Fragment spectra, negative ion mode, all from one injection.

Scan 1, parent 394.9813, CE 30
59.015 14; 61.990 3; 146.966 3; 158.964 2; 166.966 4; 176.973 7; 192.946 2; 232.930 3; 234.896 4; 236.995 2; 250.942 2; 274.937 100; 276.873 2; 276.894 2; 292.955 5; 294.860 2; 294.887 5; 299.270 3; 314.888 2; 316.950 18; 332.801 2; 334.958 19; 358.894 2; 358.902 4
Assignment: Reads as inorganic or metal-containing ion. Confidence 0.80. tR 0.2 min.

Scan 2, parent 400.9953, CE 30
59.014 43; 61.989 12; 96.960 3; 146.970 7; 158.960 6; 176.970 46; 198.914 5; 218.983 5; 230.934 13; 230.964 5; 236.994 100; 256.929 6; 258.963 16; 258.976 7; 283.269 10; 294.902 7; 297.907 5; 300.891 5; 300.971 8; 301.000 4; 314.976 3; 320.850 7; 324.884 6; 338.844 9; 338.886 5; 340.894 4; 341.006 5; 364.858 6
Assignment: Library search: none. Formula: undetermined. Small ions: 59.014 C2H3O2-. The spectrum may be mixed. tR 0.2 min.

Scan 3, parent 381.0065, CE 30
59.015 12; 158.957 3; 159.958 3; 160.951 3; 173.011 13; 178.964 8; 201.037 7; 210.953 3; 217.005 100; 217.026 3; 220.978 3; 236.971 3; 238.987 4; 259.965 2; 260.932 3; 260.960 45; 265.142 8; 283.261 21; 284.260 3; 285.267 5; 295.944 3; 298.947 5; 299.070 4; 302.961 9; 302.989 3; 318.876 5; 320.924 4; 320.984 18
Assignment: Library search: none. Tentative formulas, best first: C11H13N2O9S2- (66% of fragment height). The spectrum may be mixed. tR 0.3 min.

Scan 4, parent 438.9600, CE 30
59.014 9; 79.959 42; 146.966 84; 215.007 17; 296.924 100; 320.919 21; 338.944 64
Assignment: Reads as inorganic or metal-containing ion. A better scan would help confirm this. Confidence 0.73. tR 0.4 min.

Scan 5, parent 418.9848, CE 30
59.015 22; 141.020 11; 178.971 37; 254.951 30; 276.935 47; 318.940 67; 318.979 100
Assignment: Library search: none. Formula: undetermined. Small ions: 141.020 C6H5O4-, 59.015 C2H3O2-. The spectrum may be mixed. tR 0.4 min.

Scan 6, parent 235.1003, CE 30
96.959 100 [HO4S- (loss of C10H18)]
Assignment: C10H19O4S-; most likely C10H20O4S as [M-H]-. No structure assigned. Confidence 0.83. tR 0.4 min.
Structure candidates for C10H20O4S [M-H]-, most likely first: 0.08 dec-3-en-1-yl hydrogen sulfate, CCCCCCC=CCCOS(=O)(=O)O | 0.04 CC1CCC(C(C)C)C(OS(=O)(=O)O)C1 | 0.88 something else

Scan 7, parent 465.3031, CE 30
96.960 3 [HO4S-]; 198.948 1; 265.149 4 [C12H25O4S-]; 465.303 100 [C27H45O4S- precursor]
Assignment: C27H45O4S-; most likely C27H46O4S as [M-H]-. No structure assigned. Likely class: Steroids and steroid derivatives. Confidence 0.83. tR 0.5 min.
Structure candidates for C27H46O4S [M-H]-, most likely first: 0.37 cholesterol sulfate, CC(C)CCCC(C)C1CCC2C3CC=C4CC(OS(=O)(=O)O)CCC4(C)C3CCC12C | 0.11 CC(CCC(C)(C)C)C1CCC2C3CC=C4CC(OS(=O)(=O)O)CCC4(C)C3CCC12C | 0.11 CC(C)CCCC(C)C1CCC2C3CC=C4C(OS(=O)(=O)O)CCCC4(C)C3CCC12C | 0.07 CC(C)CCCC(C)C1CC2C3CC=C4CC(OS(=O)(=O)O)CCC4(C)C3CCC2(C)C1 | 0.04 CCCCCCCCC1CCC2C3CC=C4CC(OS(=O)(=O)O)CCC4(C)C3CCC12C | 0.30 something else

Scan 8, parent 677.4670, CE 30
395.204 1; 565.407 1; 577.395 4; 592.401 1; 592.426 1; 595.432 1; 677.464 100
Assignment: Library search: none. Tentative formulas, best first: C45H61N2O3- (100% of fragment height). tR 0.5 min.

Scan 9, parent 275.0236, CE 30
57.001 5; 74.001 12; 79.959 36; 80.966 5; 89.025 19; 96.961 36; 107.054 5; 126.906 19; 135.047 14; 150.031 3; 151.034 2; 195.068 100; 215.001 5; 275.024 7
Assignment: C10H11O7S-; most likely C10H12O7S as [M-H]-. No structure assigned. tR 0.5 min.

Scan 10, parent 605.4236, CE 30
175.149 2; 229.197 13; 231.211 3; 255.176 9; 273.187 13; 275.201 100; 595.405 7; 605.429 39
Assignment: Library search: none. Tentative formulas, best first: C32H61O10- (90% of fragment height); C39H57O5- (90% of fragment height). If C32H61O10-: peaks explained: 275.201 C18H27O2-, 273.187 C18H25O2-, 255.176 C18H23O-, 229.197 C17H25-. tR 0.5 min.

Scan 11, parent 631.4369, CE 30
175.149 5 [C13H19-]; 229.196 16 [C17H25-]; 255.177 11; 257.228 11 [C19H29-]; 273.186 20 [C18H25O2-]; 283.206 5 [C20H27O-]; 301.218 100 [C20H29O2-]
Assignment: Best ion formula, uncertain: C41H59O5-. tR 0.5 min.

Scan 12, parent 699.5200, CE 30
59.014 100 [C2H3O2-]; 557.415 3; 693.549 5
Assignment: Best ion formula, uncertain: C43H71O7-. Confidence 0.73. tR 0.5 min.

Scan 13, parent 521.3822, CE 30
59.014 100 [C2H3O2-]; 92.013 3; 137.062 4; 163.076 4 [C10H11O2-]; 175.075 4; 193.087 3; 401.340 7 [C27H45O2- (loss of C4H8O4)]; 419.358 40; 446.341 3; 461.374 13; 521.384 2 [C31H53O6- precursor]
Assignment: C31H53O6-; most likely C29H50O4 as [M+CH3COO]-. No structure assigned. This ion alone may not settle the call. Confidence 0.81. tR 0.5 min.

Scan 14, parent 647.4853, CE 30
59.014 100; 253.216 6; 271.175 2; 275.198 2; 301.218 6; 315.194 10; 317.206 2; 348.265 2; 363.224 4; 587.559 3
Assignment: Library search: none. Formula: undetermined. Small ions: 59.014 C2H3O2-. tR 0.5 min.

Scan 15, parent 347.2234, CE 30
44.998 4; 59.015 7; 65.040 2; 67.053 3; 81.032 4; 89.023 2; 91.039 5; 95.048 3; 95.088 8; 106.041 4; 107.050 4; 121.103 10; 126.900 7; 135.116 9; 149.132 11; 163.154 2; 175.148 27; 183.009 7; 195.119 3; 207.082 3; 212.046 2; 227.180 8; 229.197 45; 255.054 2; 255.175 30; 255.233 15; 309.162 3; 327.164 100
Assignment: Best ion formula, uncertain: C21H31O4-. tR 0.6 min.

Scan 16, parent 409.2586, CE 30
59.015 100 [C2H3O2-]; 327.166 3
Assignment: C23H37O6-; most likely C22H36O4 as [M+HCOO]-. No structure assigned. This ion alone may not settle the call. Confidence 0.76. tR 0.6 min.

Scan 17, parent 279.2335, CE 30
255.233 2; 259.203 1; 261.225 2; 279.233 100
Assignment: Best ion formula, uncertain: C18H31O2-. A better scan would help confirm this. tR 0.6 min.

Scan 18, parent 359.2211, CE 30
59.014 100 [C2H3O2-]; 69.035 32 [C4H5O-]; 97.029 36 [C5H5O2-]; 113.098 32 [C7H13O-]; 119.083 20; 121.099 20; 123.083 18; 135.084 34; 135.115 30; 137.098 37 [C9H13O-]; 139.111 19; 147.083 19; 151.113 20 [C10H15O-]; 153.092 71 [C9H13O2-]; 161.098 21 [C11H13O- (loss of C11H18O3)]; 173.013 24; 173.097 22 [C12H13O- (loss of C10H18O3)]; 177.091 34; 177.129 32 [C12H17O- (loss of C10H14O3)]; 189.125 18; 201.026 43; 201.127 29 [C14H17O- (loss of C8H14O3)]; 205.122 24 [C13H17O2- (loss of C9H14O2)]; 217.004 87; 217.158 19; 297.223 19 [C21H29O- (loss of CH2O3)]; 341.207 34; 359.226 25 [C22H31O4- precursor]
Assignment: C22H31O4-; most likely C22H32O4 as [M-H]-. No structure assigned. Confidence 0.83. tR 0.6 min.

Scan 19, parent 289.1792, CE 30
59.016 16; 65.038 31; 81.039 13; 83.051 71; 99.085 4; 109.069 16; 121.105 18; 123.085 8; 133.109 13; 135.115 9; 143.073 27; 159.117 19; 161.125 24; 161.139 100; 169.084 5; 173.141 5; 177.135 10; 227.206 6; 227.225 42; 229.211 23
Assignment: Best ion formula, uncertain: C18H25O3-. This ion alone may not settle the call. Much of the strong signal is not assigned to this ion. tR 0.6 min.

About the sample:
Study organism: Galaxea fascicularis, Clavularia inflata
Acquired on: ABI Sciex 6600 TripleTOF
Study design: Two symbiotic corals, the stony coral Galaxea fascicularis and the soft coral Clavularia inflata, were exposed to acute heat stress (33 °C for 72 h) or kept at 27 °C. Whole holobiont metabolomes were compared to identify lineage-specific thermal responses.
Time: 72 h
Method: HILIC, negative mode
Treatment: heat stress (33 °C)
Material: whole coral holobiont
Sample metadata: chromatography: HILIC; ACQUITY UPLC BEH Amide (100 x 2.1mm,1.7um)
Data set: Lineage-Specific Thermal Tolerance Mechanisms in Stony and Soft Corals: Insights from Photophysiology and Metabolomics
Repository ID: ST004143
